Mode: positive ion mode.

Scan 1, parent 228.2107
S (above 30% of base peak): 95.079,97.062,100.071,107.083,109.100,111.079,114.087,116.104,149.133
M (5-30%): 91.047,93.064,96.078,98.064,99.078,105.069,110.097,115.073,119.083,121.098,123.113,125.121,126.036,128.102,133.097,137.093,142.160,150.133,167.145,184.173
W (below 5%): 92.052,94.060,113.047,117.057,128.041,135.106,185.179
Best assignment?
Small ions: 167.145 C11H19O+, 142.160 C9H20N+. Retention time: 9.7 min.

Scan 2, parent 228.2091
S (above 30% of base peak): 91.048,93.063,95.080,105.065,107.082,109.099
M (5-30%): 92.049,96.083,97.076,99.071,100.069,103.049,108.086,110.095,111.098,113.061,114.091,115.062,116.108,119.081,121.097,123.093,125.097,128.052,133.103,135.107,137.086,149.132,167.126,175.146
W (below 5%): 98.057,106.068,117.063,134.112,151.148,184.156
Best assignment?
No annotation. Retention time: 9.9 min.

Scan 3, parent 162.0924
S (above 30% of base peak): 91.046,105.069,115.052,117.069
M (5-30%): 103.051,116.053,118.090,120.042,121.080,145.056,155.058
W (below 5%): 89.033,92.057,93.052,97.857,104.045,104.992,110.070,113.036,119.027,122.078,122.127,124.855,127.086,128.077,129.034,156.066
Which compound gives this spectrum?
Composition C10H12NO+; not identified further. Much of the strong signal is not assigned to this ion. Retention time: 10.8 min.

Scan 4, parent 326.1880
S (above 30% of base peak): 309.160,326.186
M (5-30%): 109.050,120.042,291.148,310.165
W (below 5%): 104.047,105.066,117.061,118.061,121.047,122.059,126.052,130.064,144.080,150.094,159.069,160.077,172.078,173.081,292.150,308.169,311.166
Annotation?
Tentative composition C19H24N3O2+. Retention time: 10.9 min.
Peaks: 160.077: C10H10NO+ | 291.148: C19H19N2O+ (loss of H2O + NH3) | 309.160: C19H21N2O2+ (loss of NH3) | 326.186: precursor

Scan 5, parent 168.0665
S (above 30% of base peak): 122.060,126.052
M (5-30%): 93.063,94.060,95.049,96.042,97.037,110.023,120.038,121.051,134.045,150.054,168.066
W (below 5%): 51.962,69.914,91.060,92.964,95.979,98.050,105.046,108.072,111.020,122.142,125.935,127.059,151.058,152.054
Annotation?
Tentative composition C8H10NO3+. Retention time: 12.1 min.
Peaks: 95.049: C6H7O+ (loss of C2H3NO2) | 110.023: C5H4NO2+ (loss of C3H6O) | 122.060: C7H8NO+ (loss of CH2O2) | 150.054: C8H8NO2+ (loss of H2O) | 168.066: precursor

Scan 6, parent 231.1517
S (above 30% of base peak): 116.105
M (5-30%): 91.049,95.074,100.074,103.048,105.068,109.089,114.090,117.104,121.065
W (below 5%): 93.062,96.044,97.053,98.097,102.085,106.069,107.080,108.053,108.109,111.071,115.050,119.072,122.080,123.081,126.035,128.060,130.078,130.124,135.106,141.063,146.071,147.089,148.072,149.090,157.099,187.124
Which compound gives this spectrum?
Small ions: 117.104 C5H13N2O+. Ranked ion formulas (unconfirmed): C14H19N2O+ (score 0.36, explains 60%). Retention time: 12.1 min.

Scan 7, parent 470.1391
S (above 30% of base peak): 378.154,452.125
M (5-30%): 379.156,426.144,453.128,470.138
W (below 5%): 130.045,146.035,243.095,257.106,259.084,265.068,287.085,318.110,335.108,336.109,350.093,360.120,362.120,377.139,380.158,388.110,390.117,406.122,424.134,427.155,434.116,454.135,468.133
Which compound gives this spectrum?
Mass differences fit H2O to 452.125. Ranked ion formulas (unconfirmed): C25H23F2NO4P+ (score 0.09, explains 97%). Retention time: 12.4 min.

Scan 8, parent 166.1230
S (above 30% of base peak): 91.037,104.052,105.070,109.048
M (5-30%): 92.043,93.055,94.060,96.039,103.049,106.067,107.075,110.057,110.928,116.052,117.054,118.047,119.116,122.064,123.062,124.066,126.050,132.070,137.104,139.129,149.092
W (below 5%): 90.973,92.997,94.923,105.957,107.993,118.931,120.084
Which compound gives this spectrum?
Tentative composition C10H16NO+. Much of the strong signal is not assigned to this ion. Retention time: 12.5 min.

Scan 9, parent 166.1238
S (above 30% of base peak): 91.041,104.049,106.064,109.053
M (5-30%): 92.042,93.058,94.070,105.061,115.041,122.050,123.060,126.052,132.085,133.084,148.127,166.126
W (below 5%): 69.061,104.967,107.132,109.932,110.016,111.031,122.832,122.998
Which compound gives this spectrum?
Tentative composition C10H16NO+. Retention time: 12.5 min.
Peaks: 104.049: C7H6N+ (loss of C3H10O) | 106.064: C7H8N+ (loss of C3H8O)

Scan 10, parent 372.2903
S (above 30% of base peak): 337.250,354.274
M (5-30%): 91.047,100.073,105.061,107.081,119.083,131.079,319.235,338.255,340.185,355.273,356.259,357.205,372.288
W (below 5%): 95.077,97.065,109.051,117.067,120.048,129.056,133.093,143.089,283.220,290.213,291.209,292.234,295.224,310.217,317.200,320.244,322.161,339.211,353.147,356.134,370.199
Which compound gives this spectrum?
Composition C24H38NO2+; not identified further. This scan alone may not settle the call. Retention time: 12.8 min.

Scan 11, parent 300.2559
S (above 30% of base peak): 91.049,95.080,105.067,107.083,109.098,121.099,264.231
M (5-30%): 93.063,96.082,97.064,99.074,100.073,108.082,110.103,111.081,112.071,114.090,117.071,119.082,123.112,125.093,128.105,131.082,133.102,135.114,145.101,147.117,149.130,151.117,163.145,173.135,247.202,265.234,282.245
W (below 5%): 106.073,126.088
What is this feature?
Tentative composition C17H34NO3+. Much of the strong signal is not assigned to this ion. Retention time: 13.0 min.

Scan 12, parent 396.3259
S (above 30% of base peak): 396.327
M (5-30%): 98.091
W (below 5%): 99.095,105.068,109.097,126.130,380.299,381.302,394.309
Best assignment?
Composition C27H42NO+; not identified further. Retention time: 13.1 min.

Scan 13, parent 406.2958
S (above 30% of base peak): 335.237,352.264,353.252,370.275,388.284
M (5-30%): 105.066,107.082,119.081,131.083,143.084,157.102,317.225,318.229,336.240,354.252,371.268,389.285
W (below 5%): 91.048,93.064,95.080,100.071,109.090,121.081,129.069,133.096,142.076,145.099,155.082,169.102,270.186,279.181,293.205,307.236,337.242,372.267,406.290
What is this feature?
Tentative composition C24H40NO4+. Retention time: 13.1 min.
Possible structures for C24H39NO4 [M+H]+ (probability): CC(CCC(N)=O)C1CCC2C3C(=O)CC4CC(O)CCC4(C)C3CC(O)C12C (in silico): 0.18 | not listed: 0.82
Peaks: 143.084: C11H11+ | 157.102: C12H13+ | 317.225: C24H29+ (loss of H11NO4) | 335.237: C24H31O+ (loss of H9NO3) | 352.264: C24H34NO+ (loss of 3 H2O) | 353.252: C24H33O2+ (loss of 2 H2O + NH3) | 370.275: C24H36NO2+ (loss of 2 H2O) | 388.284: C24H38NO3+ (loss of H2O)

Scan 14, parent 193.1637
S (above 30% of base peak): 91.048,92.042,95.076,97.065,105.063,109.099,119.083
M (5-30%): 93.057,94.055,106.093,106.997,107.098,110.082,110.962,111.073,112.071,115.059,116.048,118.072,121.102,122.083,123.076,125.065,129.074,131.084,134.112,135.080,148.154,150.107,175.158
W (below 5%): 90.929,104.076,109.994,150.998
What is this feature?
Small ions: 148.154 C5H18N5+. Retention time: 13.4 min.

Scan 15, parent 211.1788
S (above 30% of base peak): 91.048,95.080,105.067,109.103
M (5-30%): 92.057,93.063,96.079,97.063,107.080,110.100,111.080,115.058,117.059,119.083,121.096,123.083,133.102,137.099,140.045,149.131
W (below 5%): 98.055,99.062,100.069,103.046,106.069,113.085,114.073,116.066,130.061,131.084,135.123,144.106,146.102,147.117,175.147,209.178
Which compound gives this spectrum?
No annotation. Retention time: 13.4 min.

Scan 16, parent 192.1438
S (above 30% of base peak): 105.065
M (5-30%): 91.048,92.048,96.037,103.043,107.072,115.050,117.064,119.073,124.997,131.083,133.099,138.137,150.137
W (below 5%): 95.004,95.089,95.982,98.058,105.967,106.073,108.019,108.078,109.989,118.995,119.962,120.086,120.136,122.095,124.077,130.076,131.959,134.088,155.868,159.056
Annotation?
Small ions: 117.064 C4H9N2O2+, 105.065 C3H9N2O2+. Retention time: 13.6 min.

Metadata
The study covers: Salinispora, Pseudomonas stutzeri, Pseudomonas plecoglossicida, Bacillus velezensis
Instrument: micrOTOF-Q II
Study design: Marine bacterial isolates were grown in A1 liquid medium and extracted with ethyl acetate for molecular networking. The runs cover different isolates plus a medium control.
Preparation in this study: Cultivation in A1 liquid medium, ethyl acetate extraction, LC-MS on micrOTOF-Q II.
Extract: ethyl acetate
Medium: A1 liquid medium
Material: culture extract
Project: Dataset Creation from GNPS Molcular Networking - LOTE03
Keywords: Marine, Bacteria
Accession: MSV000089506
